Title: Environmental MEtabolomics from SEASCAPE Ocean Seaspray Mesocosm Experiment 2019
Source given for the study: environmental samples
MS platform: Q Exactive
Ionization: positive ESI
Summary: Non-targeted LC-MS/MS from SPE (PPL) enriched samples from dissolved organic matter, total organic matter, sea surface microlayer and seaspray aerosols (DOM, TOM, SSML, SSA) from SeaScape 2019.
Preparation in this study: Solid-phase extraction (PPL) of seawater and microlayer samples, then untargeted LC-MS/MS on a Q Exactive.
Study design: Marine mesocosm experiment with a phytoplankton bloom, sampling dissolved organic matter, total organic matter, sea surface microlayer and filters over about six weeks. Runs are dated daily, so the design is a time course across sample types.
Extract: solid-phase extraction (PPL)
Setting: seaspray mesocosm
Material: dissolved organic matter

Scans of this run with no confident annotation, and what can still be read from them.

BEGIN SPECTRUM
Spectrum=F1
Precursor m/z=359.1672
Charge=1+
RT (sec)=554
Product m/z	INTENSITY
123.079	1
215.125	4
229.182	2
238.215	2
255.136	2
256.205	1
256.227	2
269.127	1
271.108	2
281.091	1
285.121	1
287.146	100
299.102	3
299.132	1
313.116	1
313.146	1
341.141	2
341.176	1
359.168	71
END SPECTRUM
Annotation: Tentative composition C15H28NaO8+. Another ion of the same compound would help confirm this. Estimated probability 0.73.

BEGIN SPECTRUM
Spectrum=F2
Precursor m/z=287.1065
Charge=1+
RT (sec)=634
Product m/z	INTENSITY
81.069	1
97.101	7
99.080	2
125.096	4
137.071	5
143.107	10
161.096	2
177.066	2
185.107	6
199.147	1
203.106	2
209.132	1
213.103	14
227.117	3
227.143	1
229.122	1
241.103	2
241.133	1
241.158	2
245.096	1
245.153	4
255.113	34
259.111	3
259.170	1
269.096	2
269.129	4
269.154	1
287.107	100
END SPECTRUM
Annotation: Small ions: 143.107 C8H15O2+, 137.071 C7H9N2O+, 125.096 C8H13O+, 99.080 C6H11O+, 97.101 C7H13+. No confident formula. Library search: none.

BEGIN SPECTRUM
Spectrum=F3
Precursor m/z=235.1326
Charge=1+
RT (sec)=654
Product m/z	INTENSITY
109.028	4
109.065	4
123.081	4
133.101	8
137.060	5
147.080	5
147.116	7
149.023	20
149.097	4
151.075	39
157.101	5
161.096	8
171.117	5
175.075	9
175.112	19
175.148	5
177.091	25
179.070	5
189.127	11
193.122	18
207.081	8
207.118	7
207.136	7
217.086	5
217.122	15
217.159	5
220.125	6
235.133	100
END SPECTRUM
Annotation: Mass differences fit H2O to 217.122, C2H2O to 193.122, CH2O2 to 189.127, C2H4O2 to 175.112. Fragment formulas: 177.091 C11H13O2+, 151.075 C9H11O2+. Likely formula C14H18O3 ([M+H]+, ion C14H19O3+). Estimated probability 0.84.

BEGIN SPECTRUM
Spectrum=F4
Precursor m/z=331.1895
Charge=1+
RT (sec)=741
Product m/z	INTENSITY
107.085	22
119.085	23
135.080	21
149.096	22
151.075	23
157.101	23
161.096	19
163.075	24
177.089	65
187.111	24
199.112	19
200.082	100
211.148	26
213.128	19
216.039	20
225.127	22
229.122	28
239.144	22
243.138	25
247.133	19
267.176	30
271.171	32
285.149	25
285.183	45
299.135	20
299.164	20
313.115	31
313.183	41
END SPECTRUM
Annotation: Mass differences fit CH2O2 to 285.183. Small ions: 157.101 C12H13+, 151.075 C9H11O2+, 149.096 C10H13O+, 119.085 C9H11+, 107.085 C8H11+. No confident formula. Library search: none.

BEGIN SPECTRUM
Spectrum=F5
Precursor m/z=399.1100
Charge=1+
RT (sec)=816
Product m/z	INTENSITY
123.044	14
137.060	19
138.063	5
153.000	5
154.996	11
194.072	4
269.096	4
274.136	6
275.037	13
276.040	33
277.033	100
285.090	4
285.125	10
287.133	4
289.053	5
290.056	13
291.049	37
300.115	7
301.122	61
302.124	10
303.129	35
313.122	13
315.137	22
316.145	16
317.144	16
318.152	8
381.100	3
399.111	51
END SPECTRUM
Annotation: Small ions: 137.060 C8H9O2+, 123.044 C7H7O2+. No confident formula. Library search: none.

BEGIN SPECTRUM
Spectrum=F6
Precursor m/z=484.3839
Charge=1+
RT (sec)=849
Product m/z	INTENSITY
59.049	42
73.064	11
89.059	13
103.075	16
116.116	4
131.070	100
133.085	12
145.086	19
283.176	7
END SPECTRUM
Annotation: Likely formula C24H50O8 ([M+NH4]+, ion C24H54NO8+). A better scan would help confirm this. Estimated probability 0.90.
Possible structures for C24H50O8 [M+NH4]+ (probability): OCCCCCCCCCCCCOCCOCCOCCOCCOCCOCCO: 24% | CCCCCCCCCCC(O)COCCOCCOCCOCCOCCOCCO: 6% | other: 70%

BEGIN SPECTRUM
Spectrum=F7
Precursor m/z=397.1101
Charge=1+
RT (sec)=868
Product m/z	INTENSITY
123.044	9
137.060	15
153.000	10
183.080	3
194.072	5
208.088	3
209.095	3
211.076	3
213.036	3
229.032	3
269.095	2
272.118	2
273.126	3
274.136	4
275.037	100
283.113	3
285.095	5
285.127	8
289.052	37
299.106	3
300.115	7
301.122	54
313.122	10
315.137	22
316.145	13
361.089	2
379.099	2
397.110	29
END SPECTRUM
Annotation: Likely formula C22H20O5S ([M+H]+, ion C22H21O5S+). Estimated probability 0.87.

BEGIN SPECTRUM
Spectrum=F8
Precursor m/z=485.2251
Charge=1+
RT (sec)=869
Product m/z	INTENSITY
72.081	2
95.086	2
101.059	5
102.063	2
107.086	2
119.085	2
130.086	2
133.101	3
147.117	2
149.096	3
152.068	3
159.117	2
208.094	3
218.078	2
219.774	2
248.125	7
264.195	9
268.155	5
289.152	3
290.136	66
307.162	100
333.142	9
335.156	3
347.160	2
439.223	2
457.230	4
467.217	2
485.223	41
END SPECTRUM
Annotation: Candidate ion formulas, none certain: C24H34N2NaO7+ 0.54. Top candidate: [M+Na]+ of C24H34N2O7. Assuming C24H34N2NaO7+: assigned ions: 307.162 C14H24N2NaO4+, 290.136 C14H21NNaO4+. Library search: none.

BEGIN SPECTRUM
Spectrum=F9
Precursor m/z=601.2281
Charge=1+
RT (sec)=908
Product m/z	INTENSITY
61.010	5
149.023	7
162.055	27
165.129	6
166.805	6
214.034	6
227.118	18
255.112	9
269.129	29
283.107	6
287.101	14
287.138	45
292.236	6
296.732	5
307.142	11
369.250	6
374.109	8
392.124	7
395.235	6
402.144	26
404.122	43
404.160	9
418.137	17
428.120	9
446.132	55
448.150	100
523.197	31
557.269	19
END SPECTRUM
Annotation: Fragments: 523.197 C30H27N4O5+, 448.150 C24H22N3O6+, 404.122 C22H18N3O5+, 402.144 C23H20N3O4+, 287.138 C16H19N2O3+, 162.055 C9H8NO2+. Tentative composition C32H33N4O8+. Estimated probability 0.51.

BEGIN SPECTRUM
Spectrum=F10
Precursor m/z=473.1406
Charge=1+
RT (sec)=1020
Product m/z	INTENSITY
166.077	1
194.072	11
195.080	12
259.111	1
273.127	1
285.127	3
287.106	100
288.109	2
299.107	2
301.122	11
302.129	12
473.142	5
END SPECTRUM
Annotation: Candidate ion formulas, none certain: C22H26NaO10+ 0.62. Top candidate: [M+Na]+ of C22H26O10. Assuming C22H26NaO10+: assigned ions: 301.122 C21H17O2+, 287.106 C20H15O2+, 195.080 C14H11O+. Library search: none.

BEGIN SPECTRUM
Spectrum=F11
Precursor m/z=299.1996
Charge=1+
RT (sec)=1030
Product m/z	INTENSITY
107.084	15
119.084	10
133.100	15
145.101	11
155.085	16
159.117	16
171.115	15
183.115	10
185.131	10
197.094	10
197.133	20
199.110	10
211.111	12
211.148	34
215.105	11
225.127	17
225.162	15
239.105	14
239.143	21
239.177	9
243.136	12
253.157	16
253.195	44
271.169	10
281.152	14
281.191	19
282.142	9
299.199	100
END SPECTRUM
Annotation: Mass differences fit C2H4 to 271.169, CH2O2 to 253.195, C2H6O to 253.157, C2H4O2 to 239.177. Tentative composition C20H27O2+. Estimated probability 0.81.

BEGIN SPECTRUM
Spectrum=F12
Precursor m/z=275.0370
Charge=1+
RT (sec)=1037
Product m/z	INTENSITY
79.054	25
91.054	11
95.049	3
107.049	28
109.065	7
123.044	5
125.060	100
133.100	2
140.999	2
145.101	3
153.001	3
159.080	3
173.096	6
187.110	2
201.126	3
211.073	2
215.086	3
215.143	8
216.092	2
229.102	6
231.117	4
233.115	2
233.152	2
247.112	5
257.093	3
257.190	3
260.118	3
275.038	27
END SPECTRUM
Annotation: Candidate ion formulas, none certain: C14H11O4S+ 0.80; C8H12NaO9+ 0.20. Top candidate: [M+H]+ of C14H10O4S. Assuming C14H11O4S+: peaks explained: 123.044 C7H7O2+, 107.049 C7H7O+, 91.054 C7H7+, 79.054 C6H7+. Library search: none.

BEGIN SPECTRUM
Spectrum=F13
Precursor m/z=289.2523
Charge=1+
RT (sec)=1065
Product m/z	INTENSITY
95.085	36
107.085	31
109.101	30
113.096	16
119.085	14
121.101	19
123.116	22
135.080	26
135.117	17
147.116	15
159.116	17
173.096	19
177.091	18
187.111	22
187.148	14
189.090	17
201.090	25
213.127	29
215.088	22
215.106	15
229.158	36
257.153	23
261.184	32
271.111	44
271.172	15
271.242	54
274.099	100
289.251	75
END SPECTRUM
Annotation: Mass differences fit H2O to 271.242. Peaks explained: 271.242 C20H31+, 135.080 C9H11O+, 123.116 C9H15+, 109.101 C8H13+, 107.085 C8H11+, 95.085 C7H11+. Likely formula C20H32O ([M+H]+, ion C20H33O+).

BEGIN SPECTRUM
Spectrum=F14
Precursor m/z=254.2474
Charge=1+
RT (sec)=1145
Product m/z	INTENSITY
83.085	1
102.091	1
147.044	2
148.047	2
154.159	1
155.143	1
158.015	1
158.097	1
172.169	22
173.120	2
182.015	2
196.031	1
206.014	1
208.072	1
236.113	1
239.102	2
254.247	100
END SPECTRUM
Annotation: Likely formula C16H31NO ([M+H]+, ion C16H32NO+). A better scan would help confirm this. Estimated probability 0.92.
Possible structures for C16H31NO [M+H]+ (probability): N-cyclohexyldecanamide, CCCCCCCCCC(=O)NC1CCCCC1: 23% | N-(3-methylcyclopentyl)decanamide, CCCCCCCCCC(=O)NC1CCC(C)C1: 5% | other: 72%

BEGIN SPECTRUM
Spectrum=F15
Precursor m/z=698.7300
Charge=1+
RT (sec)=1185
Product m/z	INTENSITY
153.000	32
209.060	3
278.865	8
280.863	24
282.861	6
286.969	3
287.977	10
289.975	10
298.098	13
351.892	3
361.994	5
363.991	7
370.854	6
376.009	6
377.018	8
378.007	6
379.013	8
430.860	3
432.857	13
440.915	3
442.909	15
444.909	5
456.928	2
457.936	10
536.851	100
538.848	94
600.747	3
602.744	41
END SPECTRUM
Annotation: Likely inorganic or metal-containing ion. Estimated probability 0.80.

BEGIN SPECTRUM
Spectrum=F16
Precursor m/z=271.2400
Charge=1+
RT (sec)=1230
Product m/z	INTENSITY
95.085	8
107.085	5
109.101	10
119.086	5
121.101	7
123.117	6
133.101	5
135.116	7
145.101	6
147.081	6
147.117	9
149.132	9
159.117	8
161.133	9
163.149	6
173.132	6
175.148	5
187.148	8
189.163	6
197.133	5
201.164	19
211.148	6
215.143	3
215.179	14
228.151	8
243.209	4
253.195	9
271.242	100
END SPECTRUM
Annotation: Mass differences fit C2H4 to 243.209. Small ions: 159.117 C12H15+, 149.132 C11H17+, 121.101 C9H13+, 109.101 C8H13+, 95.085 C7H11+. No confident formula. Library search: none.

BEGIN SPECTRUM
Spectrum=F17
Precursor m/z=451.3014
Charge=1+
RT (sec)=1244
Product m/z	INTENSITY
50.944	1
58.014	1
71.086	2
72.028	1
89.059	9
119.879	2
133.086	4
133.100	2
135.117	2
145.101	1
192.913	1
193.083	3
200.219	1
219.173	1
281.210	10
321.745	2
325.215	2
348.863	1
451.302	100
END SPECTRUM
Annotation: Likely formula C24H44O6 ([M+Na]+, ion C24H44NaO6+). A better scan would help confirm this. Estimated probability 0.81.
